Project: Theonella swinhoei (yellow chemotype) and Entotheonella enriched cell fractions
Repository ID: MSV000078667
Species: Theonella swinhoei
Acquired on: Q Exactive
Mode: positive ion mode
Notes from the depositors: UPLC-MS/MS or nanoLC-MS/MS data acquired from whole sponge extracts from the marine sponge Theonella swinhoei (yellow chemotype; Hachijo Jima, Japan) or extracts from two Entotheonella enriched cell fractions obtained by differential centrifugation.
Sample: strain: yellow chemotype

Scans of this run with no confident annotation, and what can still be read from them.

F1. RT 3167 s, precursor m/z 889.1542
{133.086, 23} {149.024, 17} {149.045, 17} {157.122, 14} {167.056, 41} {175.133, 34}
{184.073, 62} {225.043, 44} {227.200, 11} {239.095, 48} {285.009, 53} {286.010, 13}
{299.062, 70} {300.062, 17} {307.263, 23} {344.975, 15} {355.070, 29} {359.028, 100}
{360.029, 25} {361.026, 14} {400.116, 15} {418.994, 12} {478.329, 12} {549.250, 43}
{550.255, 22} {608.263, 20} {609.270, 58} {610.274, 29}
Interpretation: Reads as siloxane background ion. Estimated probability 0.95.

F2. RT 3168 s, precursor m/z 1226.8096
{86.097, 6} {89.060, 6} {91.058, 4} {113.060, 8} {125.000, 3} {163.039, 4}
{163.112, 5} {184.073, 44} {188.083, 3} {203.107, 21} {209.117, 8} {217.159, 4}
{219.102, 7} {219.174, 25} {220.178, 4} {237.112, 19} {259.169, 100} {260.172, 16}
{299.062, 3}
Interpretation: Low-mass fragments fit 89.060 C4H9O2+, 86.097 C5H12N+.

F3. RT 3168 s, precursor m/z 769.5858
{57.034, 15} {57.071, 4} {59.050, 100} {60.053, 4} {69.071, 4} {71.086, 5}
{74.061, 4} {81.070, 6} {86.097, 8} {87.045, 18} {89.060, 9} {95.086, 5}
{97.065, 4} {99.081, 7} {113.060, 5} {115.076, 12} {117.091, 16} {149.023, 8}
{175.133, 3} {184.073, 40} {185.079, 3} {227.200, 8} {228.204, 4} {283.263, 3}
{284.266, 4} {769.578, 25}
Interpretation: Low-mass fragments fit 89.060 C4H9O2+, 87.045 C4H7O2+, 86.097 C5H12N+, 81.070 C6H9+, 59.050 C3H7O+, 57.034 C3H5O+.

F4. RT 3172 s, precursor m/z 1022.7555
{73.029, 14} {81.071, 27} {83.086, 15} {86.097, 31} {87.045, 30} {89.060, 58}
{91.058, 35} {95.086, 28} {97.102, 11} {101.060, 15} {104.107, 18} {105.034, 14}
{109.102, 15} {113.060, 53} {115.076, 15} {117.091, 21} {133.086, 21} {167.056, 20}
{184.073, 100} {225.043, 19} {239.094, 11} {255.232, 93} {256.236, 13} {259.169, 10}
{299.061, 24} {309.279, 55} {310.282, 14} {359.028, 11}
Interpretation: Low-mass fragments fit 104.107 C5H14NO+, 97.102 C7H13+, 89.060 C4H9O2+, 87.045 C4H7O2+, 86.097 C5H12N+, 83.086 C6H11+, 81.071 C6H9+, 73.029 C3H5O2+.

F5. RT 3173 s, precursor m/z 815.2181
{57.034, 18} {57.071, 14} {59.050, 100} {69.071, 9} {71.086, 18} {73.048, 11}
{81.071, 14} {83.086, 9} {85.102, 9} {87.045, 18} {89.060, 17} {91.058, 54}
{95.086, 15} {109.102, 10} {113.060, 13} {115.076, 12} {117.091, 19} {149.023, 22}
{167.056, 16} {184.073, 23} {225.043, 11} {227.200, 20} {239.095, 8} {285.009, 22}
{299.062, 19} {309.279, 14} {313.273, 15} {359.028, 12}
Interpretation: Low-mass fragments fit 89.060 C4H9O2+, 87.045 C4H7O2+, 85.102 C6H13+, 83.086 C6H11+, 81.071 C6H9+, 71.086 C5H11+, 69.071 C5H9+, 59.050 C3H7O+, 57.071 C4H9+, 57.034 C3H5O+.

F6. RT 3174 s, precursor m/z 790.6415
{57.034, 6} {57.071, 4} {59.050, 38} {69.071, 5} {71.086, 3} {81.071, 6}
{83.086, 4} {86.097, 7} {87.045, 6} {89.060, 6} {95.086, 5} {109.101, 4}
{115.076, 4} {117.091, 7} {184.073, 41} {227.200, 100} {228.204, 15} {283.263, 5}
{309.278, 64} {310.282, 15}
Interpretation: Low-mass fragments fit 89.060 C4H9O2+, 87.045 C4H7O2+, 86.097 C5H12N+, 81.071 C6H9+, 69.071 C5H9+, 59.050 C3H7O+, 57.034 C3H5O+.

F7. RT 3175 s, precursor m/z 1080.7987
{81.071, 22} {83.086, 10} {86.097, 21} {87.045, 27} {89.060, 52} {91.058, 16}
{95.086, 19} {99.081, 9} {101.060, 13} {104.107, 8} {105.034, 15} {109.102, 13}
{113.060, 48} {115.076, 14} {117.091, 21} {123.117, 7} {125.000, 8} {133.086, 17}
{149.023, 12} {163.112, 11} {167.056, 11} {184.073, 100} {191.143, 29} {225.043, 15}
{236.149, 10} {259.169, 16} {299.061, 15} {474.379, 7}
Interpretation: Low-mass fragments fit 104.107 C5H14NO+, 89.060 C4H9O2+, 87.045 C4H7O2+, 86.097 C5H12N+, 83.086 C6H11+, 81.071 C6H9+.

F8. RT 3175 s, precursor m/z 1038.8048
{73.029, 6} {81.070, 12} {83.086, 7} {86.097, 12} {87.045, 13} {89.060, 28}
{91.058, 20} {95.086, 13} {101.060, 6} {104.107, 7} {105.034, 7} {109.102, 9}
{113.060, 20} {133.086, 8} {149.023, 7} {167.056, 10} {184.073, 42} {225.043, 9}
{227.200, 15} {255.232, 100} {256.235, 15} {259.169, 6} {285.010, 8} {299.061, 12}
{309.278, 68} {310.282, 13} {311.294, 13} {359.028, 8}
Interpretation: Low-mass fragments fit 104.107 C5H14NO+, 89.060 C4H9O2+, 87.045 C4H7O2+, 86.097 C5H12N+, 83.086 C6H11+, 81.070 C6H9+, 73.029 C3H5O2+.

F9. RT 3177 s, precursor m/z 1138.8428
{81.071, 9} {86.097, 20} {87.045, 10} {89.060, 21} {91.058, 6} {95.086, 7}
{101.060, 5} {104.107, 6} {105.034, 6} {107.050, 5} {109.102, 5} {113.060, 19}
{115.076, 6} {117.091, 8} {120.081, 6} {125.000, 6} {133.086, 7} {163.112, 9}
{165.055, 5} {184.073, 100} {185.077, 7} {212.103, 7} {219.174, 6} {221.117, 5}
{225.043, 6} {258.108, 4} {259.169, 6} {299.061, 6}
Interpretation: Low-mass fragments fit 104.107 C5H14NO+, 89.060 C4H9O2+, 87.045 C4H7O2+, 86.097 C5H12N+, 81.071 C6H9+.

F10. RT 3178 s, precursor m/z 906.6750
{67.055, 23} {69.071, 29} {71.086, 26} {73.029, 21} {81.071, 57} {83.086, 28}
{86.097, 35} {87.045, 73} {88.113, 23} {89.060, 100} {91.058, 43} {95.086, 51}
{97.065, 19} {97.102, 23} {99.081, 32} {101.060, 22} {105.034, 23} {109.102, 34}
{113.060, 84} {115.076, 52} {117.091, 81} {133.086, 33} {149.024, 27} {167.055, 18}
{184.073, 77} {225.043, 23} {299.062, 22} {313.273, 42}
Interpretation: Low-mass fragments fit 97.102 C7H13+, 89.060 C4H9O2+, 88.113 C5H14N+, 87.045 C4H7O2+, 86.097 C5H12N+, 83.086 C6H11+, 81.071 C6H9+, 73.029 C3H5O2+, 71.086 C5H11+, 69.071 C5H9+, 67.055 C5H7+.

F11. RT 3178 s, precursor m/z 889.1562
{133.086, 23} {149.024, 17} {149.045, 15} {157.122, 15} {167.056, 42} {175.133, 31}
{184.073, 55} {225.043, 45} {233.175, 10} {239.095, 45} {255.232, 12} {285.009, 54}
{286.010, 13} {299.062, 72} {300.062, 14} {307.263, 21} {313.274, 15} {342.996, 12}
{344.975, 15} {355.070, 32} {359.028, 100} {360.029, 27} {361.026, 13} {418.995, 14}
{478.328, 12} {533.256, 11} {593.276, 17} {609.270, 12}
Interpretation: Reads as siloxane background ion. Estimated probability 0.95.

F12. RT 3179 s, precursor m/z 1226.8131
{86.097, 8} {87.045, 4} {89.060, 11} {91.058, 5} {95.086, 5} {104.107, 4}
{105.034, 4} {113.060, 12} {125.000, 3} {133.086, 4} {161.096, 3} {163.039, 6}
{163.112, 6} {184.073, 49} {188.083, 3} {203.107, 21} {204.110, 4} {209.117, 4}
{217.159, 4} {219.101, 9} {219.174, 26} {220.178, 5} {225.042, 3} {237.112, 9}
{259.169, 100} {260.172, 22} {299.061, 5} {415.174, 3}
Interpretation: Low-mass fragments fit 89.060 C4H9O2+, 86.097 C5H12N+.

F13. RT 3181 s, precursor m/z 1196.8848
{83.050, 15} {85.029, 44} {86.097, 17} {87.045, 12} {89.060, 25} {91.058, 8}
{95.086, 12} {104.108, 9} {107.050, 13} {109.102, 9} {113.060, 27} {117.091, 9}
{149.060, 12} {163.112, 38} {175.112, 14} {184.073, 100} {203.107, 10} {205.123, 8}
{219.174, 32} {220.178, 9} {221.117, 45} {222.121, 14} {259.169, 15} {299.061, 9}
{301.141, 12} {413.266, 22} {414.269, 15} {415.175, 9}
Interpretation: Low-mass fragments fit 104.108 C5H14NO+, 89.060 C4H9O2+, 87.045 C4H7O2+, 86.097 C5H12N+, 85.029 C4H5O2+.

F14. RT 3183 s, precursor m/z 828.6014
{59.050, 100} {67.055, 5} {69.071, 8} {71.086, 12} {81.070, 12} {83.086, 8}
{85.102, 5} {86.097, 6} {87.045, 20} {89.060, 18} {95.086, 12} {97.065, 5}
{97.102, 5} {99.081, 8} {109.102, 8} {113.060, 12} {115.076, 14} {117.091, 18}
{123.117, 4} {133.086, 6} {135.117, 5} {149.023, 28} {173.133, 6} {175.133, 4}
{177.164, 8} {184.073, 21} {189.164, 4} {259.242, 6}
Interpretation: Low-mass fragments fit 89.060 C4H9O2+, 87.045 C4H7O2+, 86.097 C5H12N+, 85.102 C6H13+, 83.086 C6H11+, 81.070 C6H9+, 71.086 C5H11+, 69.071 C5H9+, 67.055 C5H7+, 59.050 C3H7O+.

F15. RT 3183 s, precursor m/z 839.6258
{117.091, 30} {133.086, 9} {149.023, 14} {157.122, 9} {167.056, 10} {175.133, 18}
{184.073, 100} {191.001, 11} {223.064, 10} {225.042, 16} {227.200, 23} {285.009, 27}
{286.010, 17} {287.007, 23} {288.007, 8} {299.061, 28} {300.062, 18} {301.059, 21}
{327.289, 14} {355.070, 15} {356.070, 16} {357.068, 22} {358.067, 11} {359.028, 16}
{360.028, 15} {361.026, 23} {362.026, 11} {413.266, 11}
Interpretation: Ion formula probably C47H88N2O8P+. Estimated probability 0.57.
Annotated peaks: 117.091 C6H13O2+ | 157.122 C9H17O2+ | 175.133 C9H19O3+ | 184.073 C5H15NO4P+ | 227.200 C14H27O2+ | 327.289 C20H39O3+

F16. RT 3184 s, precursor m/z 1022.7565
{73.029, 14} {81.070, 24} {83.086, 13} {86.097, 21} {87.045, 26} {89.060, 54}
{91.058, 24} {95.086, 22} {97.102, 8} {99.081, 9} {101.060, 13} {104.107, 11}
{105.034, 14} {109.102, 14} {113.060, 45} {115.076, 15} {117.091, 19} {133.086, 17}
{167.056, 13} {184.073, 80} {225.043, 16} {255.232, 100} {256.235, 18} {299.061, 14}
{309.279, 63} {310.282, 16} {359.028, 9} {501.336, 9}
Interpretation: Low-mass fragments fit 104.107 C5H14NO+, 97.102 C7H13+, 89.060 C4H9O2+, 87.045 C4H7O2+, 86.097 C5H12N+, 83.086 C6H11+, 81.070 C6H9+, 73.029 C3H5O2+.

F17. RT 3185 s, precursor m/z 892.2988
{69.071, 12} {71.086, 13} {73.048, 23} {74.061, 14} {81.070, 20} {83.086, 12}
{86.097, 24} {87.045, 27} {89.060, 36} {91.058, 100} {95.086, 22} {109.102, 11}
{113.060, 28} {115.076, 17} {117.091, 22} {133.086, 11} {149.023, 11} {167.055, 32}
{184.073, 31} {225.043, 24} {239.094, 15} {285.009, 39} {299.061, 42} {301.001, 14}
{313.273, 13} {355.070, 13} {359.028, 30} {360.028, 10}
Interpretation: Reads as siloxane background ion. Estimated probability 0.95.

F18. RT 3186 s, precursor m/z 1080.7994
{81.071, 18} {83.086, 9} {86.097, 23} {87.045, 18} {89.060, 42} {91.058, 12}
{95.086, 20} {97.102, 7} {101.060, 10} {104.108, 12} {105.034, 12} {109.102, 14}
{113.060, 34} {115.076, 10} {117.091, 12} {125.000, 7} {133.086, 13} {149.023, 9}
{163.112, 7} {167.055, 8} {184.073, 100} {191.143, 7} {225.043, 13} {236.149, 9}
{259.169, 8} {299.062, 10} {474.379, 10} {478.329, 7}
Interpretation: Low-mass fragments fit 104.108 C5H14NO+, 97.102 C7H13+, 89.060 C4H9O2+, 87.045 C4H7O2+, 86.097 C5H12N+, 83.086 C6H11+, 81.071 C6H9+.

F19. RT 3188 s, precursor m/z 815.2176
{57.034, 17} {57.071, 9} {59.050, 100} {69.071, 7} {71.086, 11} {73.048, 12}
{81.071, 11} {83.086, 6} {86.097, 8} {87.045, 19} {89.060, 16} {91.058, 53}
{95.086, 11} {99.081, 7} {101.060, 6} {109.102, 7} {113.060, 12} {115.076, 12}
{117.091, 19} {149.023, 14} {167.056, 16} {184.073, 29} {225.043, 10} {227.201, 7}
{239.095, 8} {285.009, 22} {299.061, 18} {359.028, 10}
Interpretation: Low-mass fragments fit 89.060 C4H9O2+, 87.045 C4H7O2+, 86.097 C5H12N+, 83.086 C6H11+, 81.071 C6H9+, 71.086 C5H11+, 69.071 C5H9+, 59.050 C3H7O+, 57.071 C4H9+, 57.034 C3H5O+.
